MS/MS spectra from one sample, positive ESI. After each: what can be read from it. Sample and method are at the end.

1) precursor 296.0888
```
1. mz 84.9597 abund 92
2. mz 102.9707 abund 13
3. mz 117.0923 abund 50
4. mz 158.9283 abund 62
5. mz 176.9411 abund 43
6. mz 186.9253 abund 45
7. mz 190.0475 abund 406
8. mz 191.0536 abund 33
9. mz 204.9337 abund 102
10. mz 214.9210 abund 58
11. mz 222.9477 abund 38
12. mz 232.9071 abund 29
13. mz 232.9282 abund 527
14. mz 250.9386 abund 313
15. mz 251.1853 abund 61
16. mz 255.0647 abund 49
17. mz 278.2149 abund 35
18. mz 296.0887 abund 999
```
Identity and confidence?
Ion formula C15H15NNaO4+; adduct and structure open. Another ion of the same compound would help confirm this. Elutes at 2.4 min.

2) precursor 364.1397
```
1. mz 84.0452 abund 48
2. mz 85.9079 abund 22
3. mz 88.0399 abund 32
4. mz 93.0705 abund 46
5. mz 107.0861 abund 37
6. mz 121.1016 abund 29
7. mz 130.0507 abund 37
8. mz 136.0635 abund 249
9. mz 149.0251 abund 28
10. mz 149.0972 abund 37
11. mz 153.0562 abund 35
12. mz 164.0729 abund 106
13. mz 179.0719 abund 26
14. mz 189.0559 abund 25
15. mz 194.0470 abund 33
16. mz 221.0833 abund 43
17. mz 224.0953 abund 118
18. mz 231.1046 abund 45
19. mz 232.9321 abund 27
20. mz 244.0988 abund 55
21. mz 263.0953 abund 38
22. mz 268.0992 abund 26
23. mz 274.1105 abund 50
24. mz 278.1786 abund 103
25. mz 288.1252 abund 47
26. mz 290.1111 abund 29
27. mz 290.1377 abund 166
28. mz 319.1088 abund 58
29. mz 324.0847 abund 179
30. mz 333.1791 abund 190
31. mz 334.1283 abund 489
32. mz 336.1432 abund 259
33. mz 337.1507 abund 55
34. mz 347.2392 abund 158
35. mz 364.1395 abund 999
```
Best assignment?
Mass differences fit CH2O to 334.1283. Low-mass fragments fit 130.0507 C5H8NO3+, 121.1016 C9H13+, 107.0861 C8H11+, 93.0705 C7H9+, 88.0399 C3H6NO2+, 84.0452 C4H6NO+. Formula: undetermined. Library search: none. Elutes at 2.4 min.

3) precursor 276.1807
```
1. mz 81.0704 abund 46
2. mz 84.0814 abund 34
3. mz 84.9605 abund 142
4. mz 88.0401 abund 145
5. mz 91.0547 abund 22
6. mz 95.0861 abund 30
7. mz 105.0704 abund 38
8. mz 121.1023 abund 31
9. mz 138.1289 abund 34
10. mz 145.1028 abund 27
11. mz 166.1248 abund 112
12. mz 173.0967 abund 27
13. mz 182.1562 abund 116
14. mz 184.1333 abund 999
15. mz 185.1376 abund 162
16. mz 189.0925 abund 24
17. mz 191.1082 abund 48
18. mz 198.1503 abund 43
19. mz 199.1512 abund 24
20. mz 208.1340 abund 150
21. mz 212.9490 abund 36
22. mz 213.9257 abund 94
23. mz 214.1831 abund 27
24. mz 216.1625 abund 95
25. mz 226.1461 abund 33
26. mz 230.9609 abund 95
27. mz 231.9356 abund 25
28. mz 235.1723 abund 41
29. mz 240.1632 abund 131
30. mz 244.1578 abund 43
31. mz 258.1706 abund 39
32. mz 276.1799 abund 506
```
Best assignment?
Ion formula probably C13H26NO5+. This scan alone may not settle the call. Elutes at 2.4 min.
Peaks:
81.0704: C6H9+
88.0401: C3H6NO2+
184.1333: C10H18NO2+ (loss of C3H8O3)
208.1340: C12H18NO2+ (loss of CH8O3)
276.1799: C13H26NO5+ (precursor)

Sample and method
Organism: Zea mays with Bacillus subtilis
MS platform: Q-Exactive
Preparation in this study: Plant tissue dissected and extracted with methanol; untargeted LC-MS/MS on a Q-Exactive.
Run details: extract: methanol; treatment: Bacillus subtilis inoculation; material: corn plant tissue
Data set: Corn-Bacillus Interaction V
Tags: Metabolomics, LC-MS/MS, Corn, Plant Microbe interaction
